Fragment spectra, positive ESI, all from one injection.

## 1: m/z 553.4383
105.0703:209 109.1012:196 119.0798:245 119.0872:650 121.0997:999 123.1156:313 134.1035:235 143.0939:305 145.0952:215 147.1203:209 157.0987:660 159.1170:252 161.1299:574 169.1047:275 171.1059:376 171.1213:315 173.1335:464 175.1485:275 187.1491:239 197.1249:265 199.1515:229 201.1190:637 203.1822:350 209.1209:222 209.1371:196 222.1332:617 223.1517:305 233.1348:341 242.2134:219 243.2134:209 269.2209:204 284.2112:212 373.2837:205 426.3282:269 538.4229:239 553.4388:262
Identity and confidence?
Best ion formula, uncertain: C40H57O+. A better scan would help confirm this. Much of the strong signal is not assigned to this ion. It comes off at 6.5 min. CE 20.

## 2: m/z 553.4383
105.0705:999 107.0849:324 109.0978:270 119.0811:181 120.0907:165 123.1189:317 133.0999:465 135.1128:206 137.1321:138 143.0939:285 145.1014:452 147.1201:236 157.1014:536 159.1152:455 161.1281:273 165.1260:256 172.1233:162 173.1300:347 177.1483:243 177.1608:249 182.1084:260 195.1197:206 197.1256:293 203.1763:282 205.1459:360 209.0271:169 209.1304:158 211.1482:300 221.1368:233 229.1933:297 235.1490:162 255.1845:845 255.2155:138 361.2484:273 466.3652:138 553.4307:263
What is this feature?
Best ion formula, uncertain: C40H57O+. A better scan would help confirm this. Much of the strong signal is not assigned to this ion. It comes off at 6.5 min. CE 20.

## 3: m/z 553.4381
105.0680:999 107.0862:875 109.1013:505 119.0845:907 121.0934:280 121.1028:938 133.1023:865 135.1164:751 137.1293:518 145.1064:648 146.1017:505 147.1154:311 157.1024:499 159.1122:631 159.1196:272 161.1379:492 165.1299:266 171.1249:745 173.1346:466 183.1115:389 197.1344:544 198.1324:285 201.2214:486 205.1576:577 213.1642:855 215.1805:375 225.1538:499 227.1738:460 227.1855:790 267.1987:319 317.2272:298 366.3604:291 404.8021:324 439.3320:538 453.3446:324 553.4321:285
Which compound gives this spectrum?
Best ion formula, uncertain: C40H57O+. A better scan would help confirm this. Much of the strong signal is not assigned to this ion. It comes off at 6.5 min. CE 20.

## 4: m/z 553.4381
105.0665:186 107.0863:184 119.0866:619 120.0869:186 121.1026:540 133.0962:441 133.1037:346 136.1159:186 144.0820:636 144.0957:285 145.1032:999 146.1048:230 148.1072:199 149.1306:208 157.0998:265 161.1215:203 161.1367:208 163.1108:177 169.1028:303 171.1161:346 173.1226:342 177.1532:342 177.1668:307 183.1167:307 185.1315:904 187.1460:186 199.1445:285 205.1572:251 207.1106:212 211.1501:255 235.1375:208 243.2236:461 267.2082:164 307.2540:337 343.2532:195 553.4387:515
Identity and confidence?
Best ion formula, uncertain: C40H57O+. A better scan would help confirm this. Much of the strong signal is not assigned to this ion. It comes off at 6.5 min. CE 20.

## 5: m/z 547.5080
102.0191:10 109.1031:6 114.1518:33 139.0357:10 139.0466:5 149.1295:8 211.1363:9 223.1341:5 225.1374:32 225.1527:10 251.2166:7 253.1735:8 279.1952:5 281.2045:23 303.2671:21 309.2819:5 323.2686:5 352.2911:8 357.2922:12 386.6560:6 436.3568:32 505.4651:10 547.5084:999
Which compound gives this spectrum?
Losses from the precursor: C3H6 to 505.4651. By mass alone: 102.0191 C3H4NO3+. Formula: undetermined. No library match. It comes off at 6.5 min. CE 20.

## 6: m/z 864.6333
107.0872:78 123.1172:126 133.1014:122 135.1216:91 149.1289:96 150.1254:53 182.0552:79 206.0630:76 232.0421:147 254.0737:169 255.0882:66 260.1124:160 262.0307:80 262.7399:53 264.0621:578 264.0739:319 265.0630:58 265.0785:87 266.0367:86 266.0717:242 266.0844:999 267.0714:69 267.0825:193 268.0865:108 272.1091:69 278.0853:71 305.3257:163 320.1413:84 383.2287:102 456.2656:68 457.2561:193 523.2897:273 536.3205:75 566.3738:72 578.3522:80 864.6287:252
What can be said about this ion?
By mass alone: 133.1014 C10H13+, 123.1172 C9H15+. Formula: undetermined. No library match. It comes off at 6.9 min. CE 20.

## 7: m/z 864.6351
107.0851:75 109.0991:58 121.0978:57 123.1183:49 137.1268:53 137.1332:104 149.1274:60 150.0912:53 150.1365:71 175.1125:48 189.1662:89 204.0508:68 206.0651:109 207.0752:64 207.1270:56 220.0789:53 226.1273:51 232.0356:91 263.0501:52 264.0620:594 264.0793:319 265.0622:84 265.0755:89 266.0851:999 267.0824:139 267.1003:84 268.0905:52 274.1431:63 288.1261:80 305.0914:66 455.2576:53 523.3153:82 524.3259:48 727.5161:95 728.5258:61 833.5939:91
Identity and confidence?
By mass alone: 149.1274 C6H17N2O2+, 137.1332 C10H17+. Formula: undetermined. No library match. It comes off at 6.9 min. CE 20.

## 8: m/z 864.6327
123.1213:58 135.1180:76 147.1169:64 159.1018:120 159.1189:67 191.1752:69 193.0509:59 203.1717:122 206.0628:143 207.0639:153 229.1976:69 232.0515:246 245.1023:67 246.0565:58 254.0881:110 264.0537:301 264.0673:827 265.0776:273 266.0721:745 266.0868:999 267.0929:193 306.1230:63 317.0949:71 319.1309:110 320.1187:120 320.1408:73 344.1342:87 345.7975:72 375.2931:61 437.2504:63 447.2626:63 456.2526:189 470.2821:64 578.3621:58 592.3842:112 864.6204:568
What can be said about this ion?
By mass alone: 147.1169 C11H15+, 135.1180 C10H15+. Formula: undetermined. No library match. It comes off at 6.9 min. CE 20.

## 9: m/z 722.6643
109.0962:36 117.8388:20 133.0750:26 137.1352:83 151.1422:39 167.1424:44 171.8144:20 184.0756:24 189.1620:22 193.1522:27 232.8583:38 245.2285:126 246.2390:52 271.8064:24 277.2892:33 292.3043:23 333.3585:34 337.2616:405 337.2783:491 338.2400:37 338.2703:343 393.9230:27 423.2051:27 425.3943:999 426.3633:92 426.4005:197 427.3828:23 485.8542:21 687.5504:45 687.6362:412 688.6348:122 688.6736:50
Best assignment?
Composition C45H88NO5+; not identified further. A better scan would help confirm this. It comes off at 7.0 min. CE 20.

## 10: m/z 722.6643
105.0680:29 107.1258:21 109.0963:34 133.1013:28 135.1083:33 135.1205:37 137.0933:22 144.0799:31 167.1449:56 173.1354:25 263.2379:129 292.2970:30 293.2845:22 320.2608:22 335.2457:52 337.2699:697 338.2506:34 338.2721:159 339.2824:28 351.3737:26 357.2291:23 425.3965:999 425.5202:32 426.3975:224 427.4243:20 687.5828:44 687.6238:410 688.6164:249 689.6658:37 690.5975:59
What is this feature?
Composition C45H88NO5+; not identified further. Likely class: Glycerolipids. A better scan would help confirm this. It comes off at 7.0 min. CE 20.

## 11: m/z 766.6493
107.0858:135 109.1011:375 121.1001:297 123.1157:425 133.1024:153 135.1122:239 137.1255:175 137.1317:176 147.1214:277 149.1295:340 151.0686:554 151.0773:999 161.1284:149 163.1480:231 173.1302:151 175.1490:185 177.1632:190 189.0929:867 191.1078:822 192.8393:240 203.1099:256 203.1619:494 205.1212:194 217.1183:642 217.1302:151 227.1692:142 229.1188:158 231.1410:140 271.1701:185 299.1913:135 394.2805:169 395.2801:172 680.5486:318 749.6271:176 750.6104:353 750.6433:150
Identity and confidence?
Losses from the precursor: NH3 to 749.6271. By mass alone: 107.0858 C8H11+. Formula: undetermined. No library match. It comes off at 7.0 min. CE 20.

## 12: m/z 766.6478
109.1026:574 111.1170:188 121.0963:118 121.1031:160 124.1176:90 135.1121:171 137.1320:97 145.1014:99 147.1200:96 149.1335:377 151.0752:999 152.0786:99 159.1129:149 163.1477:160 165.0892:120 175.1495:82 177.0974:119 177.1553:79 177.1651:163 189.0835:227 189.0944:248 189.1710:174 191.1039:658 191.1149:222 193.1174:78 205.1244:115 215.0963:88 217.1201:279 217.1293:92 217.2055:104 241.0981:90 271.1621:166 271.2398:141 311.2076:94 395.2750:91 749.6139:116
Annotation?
By mass alone: 149.1335 C11H17+, 135.1121 C5H15N2O2+, 121.0963 C4H13N2O2+, 111.1170 C8H15+, 109.1026 C8H13+. Formula: undetermined. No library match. It comes off at 7.0 min. CE 20.

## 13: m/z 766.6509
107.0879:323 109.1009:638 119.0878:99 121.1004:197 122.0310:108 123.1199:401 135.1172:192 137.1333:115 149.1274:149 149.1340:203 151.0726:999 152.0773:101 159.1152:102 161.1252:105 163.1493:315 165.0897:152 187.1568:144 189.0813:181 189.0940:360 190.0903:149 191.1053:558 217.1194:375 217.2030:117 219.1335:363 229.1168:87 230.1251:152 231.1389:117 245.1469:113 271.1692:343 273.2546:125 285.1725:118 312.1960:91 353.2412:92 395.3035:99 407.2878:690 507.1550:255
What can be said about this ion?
By mass alone: 163.1493 C12H19+, 149.1340 C11H17+, 149.1274 C6H17N2O2+, 137.1333 C10H17+, 135.1172 C10H15+. Formula: undetermined. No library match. It comes off at 7.0 min. CE 20.

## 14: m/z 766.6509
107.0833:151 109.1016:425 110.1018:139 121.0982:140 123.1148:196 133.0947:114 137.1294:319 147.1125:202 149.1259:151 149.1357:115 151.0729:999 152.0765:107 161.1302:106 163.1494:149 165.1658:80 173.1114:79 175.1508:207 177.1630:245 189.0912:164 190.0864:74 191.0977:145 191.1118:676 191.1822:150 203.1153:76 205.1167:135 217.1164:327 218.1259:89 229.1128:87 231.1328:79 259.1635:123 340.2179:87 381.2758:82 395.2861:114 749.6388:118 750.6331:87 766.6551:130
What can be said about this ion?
By mass alone: 163.1494 C12H19+, 109.1016 C8H13+. Formula: undetermined. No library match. It comes off at 7.0 min. CE 20.

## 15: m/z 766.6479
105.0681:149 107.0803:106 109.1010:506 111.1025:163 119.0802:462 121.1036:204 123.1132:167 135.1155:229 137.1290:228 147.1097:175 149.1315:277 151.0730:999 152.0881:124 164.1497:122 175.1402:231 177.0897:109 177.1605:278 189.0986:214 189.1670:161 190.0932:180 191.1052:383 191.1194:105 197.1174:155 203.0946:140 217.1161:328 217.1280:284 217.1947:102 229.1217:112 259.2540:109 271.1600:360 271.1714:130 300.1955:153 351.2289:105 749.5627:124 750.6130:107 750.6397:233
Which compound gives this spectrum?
By mass alone: 119.0802 C4H11N2O2+, 107.0803 C3H11N2O2+. Formula: undetermined. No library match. It comes off at 7.0 min. CE 20.

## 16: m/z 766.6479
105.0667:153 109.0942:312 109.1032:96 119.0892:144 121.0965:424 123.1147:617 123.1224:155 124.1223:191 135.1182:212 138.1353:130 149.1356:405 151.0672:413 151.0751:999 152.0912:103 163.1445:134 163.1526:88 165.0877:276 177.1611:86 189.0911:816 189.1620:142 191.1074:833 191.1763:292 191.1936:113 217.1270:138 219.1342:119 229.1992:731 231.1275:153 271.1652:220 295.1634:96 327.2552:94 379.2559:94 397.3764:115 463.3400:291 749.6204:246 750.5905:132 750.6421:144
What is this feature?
Losses from the precursor: NH3 to 749.6204. By mass alone: 135.1182 C10H15+. Formula: undetermined. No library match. It comes off at 7.1 min. CE 20.

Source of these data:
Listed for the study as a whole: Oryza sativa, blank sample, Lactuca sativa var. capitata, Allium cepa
MS platform: Waters Xevo G2 Q-Tof
Sample metadata: growth med: soil (promix and vermiculite); cultivar: Fresh orange; tissue: leaf, stem; organism: Helianthus annuus
Study: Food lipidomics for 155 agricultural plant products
